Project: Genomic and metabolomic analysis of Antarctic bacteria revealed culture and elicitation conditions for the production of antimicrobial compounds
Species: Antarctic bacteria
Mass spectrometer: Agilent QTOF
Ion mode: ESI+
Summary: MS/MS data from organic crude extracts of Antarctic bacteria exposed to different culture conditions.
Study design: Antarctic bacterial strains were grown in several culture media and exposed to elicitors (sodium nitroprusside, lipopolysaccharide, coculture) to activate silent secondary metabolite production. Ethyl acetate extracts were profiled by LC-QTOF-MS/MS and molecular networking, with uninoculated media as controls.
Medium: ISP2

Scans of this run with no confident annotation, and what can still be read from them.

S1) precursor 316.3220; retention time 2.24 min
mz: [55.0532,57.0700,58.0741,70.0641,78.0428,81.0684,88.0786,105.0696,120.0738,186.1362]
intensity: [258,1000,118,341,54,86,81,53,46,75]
Tentatively 2-[2-hydroxyethyl(pentadecyl)amino]ethanol, CCCCCCCCCCCCCCCN(CCO)CCO or a related isomer (C19H41NO2, [M+H]+).
Candidates for C19H41NO2 [M+H]+, with the chance of each: 2-[2-hydroxyethyl(pentadecyl)amino]ethanol, CCCCCCCCCCCCCCCN(CCO)CCO: 54%; not listed: 46%
Peak formulas, by exact mass: 81.0684 C6H9+; 70.0641 C4H8N+; 57.0700 C4H9+; 55.0532 C4H7+

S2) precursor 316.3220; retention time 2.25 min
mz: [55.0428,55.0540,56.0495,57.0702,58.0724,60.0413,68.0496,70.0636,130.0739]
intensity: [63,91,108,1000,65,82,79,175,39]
Tentatively 2-[2-hydroxyethyl(pentadecyl)amino]ethanol, CCCCCCCCCCCCCCCN(CCO)CCO or a related isomer (C19H41NO2, [M+H]+).
Candidates for C19H41NO2 [M+H]+, with the chance of each: 2-[2-hydroxyethyl(pentadecyl)amino]ethanol, CCCCCCCCCCCCCCCN(CCO)CCO: 55%; not listed: 45%
Peak formulas, by exact mass: 70.0636 C4H8N+; 68.0496 C4H6N+; 57.0702 C4H9+; 56.0495 C3H6N+; 55.0540 C4H7+

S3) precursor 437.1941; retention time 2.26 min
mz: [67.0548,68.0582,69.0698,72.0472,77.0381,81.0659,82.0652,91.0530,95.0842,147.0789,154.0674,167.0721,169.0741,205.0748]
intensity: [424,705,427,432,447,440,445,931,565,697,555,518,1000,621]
Tentative composition C24H30NaO6+. This scan alone may not settle the call.

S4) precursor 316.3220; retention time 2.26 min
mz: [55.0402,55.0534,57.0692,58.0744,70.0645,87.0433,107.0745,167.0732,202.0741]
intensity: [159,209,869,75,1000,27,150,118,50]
Tentatively 2-[2-hydroxyethyl(pentadecyl)amino]ethanol, CCCCCCCCCCCCCCCN(CCO)CCO or a related isomer (C19H41NO2, [M+H]+).
Candidates for C19H41NO2 [M+H]+, with the chance of each: 2-[2-hydroxyethyl(pentadecyl)amino]ethanol, CCCCCCCCCCCCCCCN(CCO)CCO: 55%; not listed: 45%
Peak formulas, by exact mass: 70.0645 C4H8N+; 57.0692 C4H9+; 55.0534 C4H7+

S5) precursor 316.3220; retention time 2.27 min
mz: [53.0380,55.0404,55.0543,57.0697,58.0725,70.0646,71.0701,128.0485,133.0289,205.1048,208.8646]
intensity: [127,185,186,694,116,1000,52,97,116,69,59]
Tentatively 2-[2-hydroxyethyl(pentadecyl)amino]ethanol, CCCCCCCCCCCCCCCN(CCO)CCO or a related isomer (C19H41NO2, [M+H]+).
Candidates for C19H41NO2 [M+H]+, with the chance of each: 2-[2-hydroxyethyl(pentadecyl)amino]ethanol, CCCCCCCCCCCCCCCN(CCO)CCO: 54%; not listed: 46%
Peak formulas, by exact mass: 70.0646 C4H8N+; 57.0697 C4H9+; 55.0543 C4H7+; 53.0380 C4H5+

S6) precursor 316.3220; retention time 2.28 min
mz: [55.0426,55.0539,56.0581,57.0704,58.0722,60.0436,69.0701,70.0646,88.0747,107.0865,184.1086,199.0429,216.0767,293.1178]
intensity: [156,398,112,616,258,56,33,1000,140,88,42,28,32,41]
Tentatively 2-[2-hydroxyethyl(pentadecyl)amino]ethanol, CCCCCCCCCCCCCCCN(CCO)CCO or a related isomer (C19H41NO2, [M+H]+).
Candidates for C19H41NO2 [M+H]+, with the chance of each: 2-[2-hydroxyethyl(pentadecyl)amino]ethanol, CCCCCCCCCCCCCCCN(CCO)CCO: 54%; not listed: 46%
Peak formulas, by exact mass: 107.0865 C8H11+; 88.0747 C4H10NO+; 70.0646 C4H8N+; 60.0436 C2H6NO+; 57.0704 C4H9+; 55.0539 C4H7+

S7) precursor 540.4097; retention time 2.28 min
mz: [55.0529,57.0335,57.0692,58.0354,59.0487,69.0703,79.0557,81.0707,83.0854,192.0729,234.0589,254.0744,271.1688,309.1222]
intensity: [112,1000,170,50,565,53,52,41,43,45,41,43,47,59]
Tentative composition C27H58NO9+.
Candidates for C27H54O9 [M+NH4]+, with the chance of each: C=CCOCC(C)OCC(C)OCC(C)OCC(C)OCC(C)OCC(C)OCC(C)OCC(C)O (in silico): 13%; not listed: 87%
Peak formulas, by exact mass: 271.1688 C18H23O2+; 83.0854 C6H11+; 81.0707 C6H9+; 69.0703 C5H9+; 59.0487 C3H7O+; 57.0692 C4H9+; 57.0335 C3H5O+; 55.0529 C4H7+

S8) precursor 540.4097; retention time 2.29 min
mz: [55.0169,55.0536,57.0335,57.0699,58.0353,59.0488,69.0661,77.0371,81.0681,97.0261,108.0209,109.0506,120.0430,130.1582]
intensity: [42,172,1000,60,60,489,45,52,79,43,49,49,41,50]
Tentative composition C27H58NO9+.
Candidates for C27H54O9 [M+NH4]+, with the chance of each: C=CCOCC(C)OCC(C)OCC(C)OCC(C)OCC(C)OCC(C)OCC(C)OCC(C)O (in silico): 13%; not listed: 87%
Peak formulas, by exact mass: 109.0506 C3H9O4+; 81.0681 C6H9+; 77.0371 C6H5+; 59.0488 C3H7O+; 57.0699 C4H9+; 57.0335 C3H5O+; 55.0536 C4H7+; 55.0169 C3H3O+

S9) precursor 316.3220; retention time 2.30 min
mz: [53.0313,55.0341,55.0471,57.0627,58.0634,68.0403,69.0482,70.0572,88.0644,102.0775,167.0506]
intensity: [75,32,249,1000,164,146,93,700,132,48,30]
Ion formula C19H42NO2+; adduct and structure open. This scan alone may not settle the call. Some main peaks are unassigned, so the spectrum may be mixed.

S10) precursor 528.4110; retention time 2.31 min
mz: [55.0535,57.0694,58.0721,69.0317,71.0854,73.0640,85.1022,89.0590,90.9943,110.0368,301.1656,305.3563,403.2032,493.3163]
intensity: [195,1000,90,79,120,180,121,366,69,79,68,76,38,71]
Tentatively CCCCCCCCCCOCCOCCOCCOCCOCCOCCOCCOCCO or a related isomer (C26H54O9, [M+NH4]+).
Candidates for C26H54O9 [M+NH4]+, with the chance of each: CCCCCCCCCCOCCOCCOCCOCCOCCOCCOCCOCCO: 60%; not listed: 40%
Peak formulas, by exact mass: 89.0590 C4H9O2+; 85.1022 C6H13+; 73.0640 C4H9O+; 71.0854 C5H11+; 69.0317 C4H5O+; 57.0694 C4H9+; 55.0535 C4H7+

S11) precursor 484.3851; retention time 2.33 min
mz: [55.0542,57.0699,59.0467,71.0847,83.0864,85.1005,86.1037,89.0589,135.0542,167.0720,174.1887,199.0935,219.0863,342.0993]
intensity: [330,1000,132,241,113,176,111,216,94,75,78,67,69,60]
Likely formula C24H50O8 ([M+NH4]+, ion C24H54NO8+). Likely class: Organooxygen compounds.
Candidates for C24H50O8 [M+NH4]+, with the chance of each: CCCCCCCCCCOCCOCCOCCOCCOCCOCCOCCO: 50%; CC(C)CCCCCCCOCCOCCOCCOCCOCCOCCOCCO: 5%; CCCCCCCCOCCOCCOCCOCCOCCOCCOCCOCC: 4%; not listed: 41%
Peak formulas, by exact mass: 219.0863 C9H15O6+; 89.0589 C4H9O2+; 85.1005 C6H13+; 83.0864 C6H11+; 71.0847 C5H11+; 57.0699 C4H9+; 55.0542 C4H7+

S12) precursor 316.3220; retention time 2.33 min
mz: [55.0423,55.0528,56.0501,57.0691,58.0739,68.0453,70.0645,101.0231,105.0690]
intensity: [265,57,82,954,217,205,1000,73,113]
Tentatively 2-[2-hydroxyethyl(pentadecyl)amino]ethanol, CCCCCCCCCCCCCCCN(CCO)CCO or a related isomer (C19H41NO2, [M+H]+). Likely class: Organonitrogen compounds.
Candidates for C19H41NO2 [M+H]+, with the chance of each: 2-[2-hydroxyethyl(pentadecyl)amino]ethanol, CCCCCCCCCCCCCCCN(CCO)CCO: 55%; not listed: 45%
Peak formulas, by exact mass: 70.0645 C4H8N+; 57.0691 C4H9+; 56.0501 C3H6N+; 55.0528 C4H7+

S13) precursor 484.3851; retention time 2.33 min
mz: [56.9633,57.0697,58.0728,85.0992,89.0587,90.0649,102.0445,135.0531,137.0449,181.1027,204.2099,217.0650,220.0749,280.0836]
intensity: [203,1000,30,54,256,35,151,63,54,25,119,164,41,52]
Likely formula C24H50O8 ([M+NH4]+, ion C24H54NO8+). This scan alone may not settle the call.
Candidates for C24H50O8 [M+NH4]+, with the chance of each: CCCCCCCCCCOCCOCCOCCOCCOCCOCCOCCO: 39%; not listed: 61%
Peak formulas, by exact mass: 137.0449 C4H9O5+; 89.0587 C4H9O2+; 57.0697 C4H9+

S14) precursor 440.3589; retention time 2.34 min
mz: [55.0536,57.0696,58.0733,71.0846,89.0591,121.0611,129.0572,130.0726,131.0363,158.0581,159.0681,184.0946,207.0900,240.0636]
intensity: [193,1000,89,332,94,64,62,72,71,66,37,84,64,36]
Likely formula C22H46O7 ([M+NH4]+, ion C22H50NO7+).
Candidates for C22H46O7 [M+NH4]+, with the chance of each: CCCCCCCCCCOCCOCCOCCOCCOCCOCCO: 50%; not listed: 50%
Peak formulas, by exact mass: 184.0946 C9H14NO3+; 89.0591 C4H9O2+; 71.0846 C5H11+; 57.0696 C4H9+; 55.0536 C4H7+

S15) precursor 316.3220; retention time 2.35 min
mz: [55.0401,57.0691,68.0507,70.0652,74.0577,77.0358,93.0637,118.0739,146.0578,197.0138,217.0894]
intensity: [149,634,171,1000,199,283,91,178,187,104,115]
Tentative composition C19H42NO2+.
Peak formulas, by exact mass: 57.0691 C4H9+

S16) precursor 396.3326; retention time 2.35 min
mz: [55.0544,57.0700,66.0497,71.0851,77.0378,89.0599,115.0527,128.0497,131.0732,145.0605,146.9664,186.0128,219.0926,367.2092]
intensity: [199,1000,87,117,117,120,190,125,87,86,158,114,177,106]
Likely formula C20H42O6 ([M+NH4]+, ion C20H46NO6+). This scan alone may not settle the call.
Candidates for C20H42O6 [M+NH4]+, with the chance of each: 2-[2-[2-[2-(2-decoxyethoxy)ethoxy]ethoxy]ethoxy]ethanol, CCCCCCCCCCOCCOCCOCCOCCOCCO: 27%; CCCCCCC(C)CCOCCOCCOCCOCCOCCO: 4%; not listed: 69%
Peak formulas, by exact mass: 115.0527 C9H7+; 89.0599 C4H9O2+; 77.0378 C6H5+; 71.0851 C5H11+; 57.0700 C4H9+; 55.0544 C4H7+

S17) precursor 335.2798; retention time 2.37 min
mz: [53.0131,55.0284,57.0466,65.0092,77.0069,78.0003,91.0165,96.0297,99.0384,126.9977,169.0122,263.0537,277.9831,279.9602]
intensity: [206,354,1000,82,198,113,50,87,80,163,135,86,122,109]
Tentative composition C18H39O5+. This scan alone may not settle the call. Some main peaks are unassigned, so the spectrum may be mixed.

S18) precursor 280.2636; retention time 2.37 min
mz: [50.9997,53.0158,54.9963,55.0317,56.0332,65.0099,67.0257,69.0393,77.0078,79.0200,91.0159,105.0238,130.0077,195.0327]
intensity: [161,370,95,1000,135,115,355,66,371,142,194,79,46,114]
Ion formula C18H34NO+; adduct and structure open. This scan alone may not settle the call. Some main peaks are unassigned, so the spectrum may be mixed.

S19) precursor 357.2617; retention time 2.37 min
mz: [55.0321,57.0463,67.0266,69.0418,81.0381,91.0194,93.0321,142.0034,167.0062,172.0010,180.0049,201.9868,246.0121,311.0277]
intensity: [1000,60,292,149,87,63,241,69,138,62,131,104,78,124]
Tentative composition C20H37O5+. This scan alone may not settle the call. Some main peaks are unassigned, so the spectrum may be mixed.

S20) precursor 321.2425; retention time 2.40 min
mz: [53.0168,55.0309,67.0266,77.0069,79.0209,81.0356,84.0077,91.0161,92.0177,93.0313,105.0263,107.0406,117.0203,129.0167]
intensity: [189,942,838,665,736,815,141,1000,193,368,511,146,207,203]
Small ions: 84.0077 C3H2NO2+.

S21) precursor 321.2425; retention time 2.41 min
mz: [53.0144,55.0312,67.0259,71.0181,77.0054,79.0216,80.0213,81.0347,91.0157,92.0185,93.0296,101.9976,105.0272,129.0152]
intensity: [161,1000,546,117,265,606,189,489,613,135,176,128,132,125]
Small ions: 81.0347 C5H5O+, 53.0144 C2HN2+.

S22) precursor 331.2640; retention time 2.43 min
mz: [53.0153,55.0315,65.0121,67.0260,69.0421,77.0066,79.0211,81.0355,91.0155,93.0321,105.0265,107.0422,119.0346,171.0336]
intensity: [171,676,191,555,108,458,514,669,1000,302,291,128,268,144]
Ion formula C22H35O2+; adduct and structure open. This scan alone may not settle the call. Some main peaks are unassigned, so the spectrum may be mixed.

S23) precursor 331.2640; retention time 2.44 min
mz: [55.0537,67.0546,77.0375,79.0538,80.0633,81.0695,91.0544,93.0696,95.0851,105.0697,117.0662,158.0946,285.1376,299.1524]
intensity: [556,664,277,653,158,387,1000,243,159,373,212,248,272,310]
Likely formula C22H34O2 ([M+H]+, ion C22H35O2+).
Peak formulas, by exact mass: 105.0697 C8H9+; 95.0851 C7H11+; 93.0696 C7H9+; 91.0544 C7H7+; 81.0695 C6H9+; 79.0538 C6H7+; 77.0375 C6H5+; 67.0546 C5H7+; 55.0537 C4H7+

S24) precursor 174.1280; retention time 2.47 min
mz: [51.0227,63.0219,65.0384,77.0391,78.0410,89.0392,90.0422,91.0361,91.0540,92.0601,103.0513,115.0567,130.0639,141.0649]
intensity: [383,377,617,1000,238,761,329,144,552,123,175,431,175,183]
[M+H]+ of C12H15N; best candidate, uncertain: 2,2,4-Trimethyl-1,2-dihydroquinoline, CC1=CC(C)(C)Nc2ccccc21.
Candidates for C12H15N [M+H]+, with the chance of each: 2,2,4-Trimethyl-1,2-dihydroquinoline, CC1=CC(C)(C)Nc2ccccc21: 55%; not listed: 45%
Peak formulas, by exact mass: 130.0639 C9H8N+ (loss of C3H8); 91.0540 C7H7+ (loss of C5H9N); 89.0392 C7H5+ (loss of C5H11N); 77.0391 C6H5+ (loss of C6H11N); 65.0384 C5H5+; 63.0219 C5H3+; 51.0227 C4H3+

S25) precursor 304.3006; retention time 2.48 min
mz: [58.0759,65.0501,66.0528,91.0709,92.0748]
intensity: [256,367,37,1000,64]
Ion formula C21H38N+; adduct and structure open. Some main peaks are unassigned, so the spectrum may be mixed.

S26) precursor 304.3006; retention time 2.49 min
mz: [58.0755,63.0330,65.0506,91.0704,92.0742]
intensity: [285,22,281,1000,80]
Ion formula C21H38N+; adduct and structure open. Some main peaks are unassigned, so the spectrum may be mixed.

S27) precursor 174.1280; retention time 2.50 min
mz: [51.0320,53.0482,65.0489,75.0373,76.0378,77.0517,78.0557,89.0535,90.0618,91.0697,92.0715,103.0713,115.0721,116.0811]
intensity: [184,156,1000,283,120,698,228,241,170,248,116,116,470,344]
Ion formula C12H16N+; adduct and structure open. This scan alone may not settle the call. Some main peaks are unassigned, so the spectrum may be mixed.

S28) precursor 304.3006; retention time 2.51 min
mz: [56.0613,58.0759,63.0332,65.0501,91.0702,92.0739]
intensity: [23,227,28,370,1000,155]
Ion formula C21H38N+; adduct and structure open. Some main peaks are unassigned, so the spectrum may be mixed.

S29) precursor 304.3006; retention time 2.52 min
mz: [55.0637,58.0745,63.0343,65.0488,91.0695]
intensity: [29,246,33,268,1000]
Ion formula C21H38N+; adduct and structure open. Some main peaks are unassigned, so the spectrum may be mixed.
